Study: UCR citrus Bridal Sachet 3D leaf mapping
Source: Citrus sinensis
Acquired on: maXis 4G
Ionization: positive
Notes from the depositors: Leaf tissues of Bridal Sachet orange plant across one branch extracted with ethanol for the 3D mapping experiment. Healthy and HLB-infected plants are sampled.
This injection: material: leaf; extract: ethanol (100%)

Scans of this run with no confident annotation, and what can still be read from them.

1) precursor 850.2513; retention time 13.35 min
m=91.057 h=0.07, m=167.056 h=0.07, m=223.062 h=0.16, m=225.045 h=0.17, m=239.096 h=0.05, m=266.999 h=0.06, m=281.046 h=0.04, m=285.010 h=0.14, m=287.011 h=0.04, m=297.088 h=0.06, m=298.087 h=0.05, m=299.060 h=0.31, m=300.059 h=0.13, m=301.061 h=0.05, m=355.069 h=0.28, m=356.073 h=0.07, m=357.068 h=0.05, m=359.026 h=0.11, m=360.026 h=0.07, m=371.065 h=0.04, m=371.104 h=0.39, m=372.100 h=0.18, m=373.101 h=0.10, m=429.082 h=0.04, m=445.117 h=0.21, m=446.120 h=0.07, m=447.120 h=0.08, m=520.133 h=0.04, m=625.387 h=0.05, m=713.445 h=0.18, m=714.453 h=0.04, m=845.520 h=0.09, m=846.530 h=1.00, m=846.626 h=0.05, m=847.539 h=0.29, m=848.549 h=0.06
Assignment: Reads as siloxane background ion. A better scan would help confirm this.

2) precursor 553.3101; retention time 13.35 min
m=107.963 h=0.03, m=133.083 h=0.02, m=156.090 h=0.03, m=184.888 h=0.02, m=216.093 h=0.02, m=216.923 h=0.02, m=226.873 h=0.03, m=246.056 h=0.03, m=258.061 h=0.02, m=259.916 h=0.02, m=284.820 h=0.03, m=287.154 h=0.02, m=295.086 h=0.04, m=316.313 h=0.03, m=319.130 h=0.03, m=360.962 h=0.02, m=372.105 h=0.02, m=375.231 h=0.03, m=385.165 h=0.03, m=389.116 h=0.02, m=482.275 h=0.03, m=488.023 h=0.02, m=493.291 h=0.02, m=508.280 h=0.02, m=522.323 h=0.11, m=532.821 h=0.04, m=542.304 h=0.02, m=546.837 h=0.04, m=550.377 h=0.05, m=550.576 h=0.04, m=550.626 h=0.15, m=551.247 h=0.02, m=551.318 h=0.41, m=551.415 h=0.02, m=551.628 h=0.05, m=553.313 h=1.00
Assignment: Ion formula probably C28H50KO8+. Another ion of the same compound would help confirm this.

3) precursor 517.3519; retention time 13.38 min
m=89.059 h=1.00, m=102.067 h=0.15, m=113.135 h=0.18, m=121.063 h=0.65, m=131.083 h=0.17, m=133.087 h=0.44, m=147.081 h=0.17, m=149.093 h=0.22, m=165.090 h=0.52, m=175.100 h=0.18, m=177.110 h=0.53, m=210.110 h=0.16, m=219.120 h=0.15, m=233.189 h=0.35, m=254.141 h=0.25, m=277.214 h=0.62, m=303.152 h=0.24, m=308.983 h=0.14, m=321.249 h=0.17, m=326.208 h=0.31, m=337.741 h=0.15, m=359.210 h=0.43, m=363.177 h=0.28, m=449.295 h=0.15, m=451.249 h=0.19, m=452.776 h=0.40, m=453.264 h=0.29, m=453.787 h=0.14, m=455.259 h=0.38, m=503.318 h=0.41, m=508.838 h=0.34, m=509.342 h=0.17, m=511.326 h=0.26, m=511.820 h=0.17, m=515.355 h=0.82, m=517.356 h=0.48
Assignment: Ion formula probably C28H51O8+. What was isolated is the M+2 isotope of that ion.
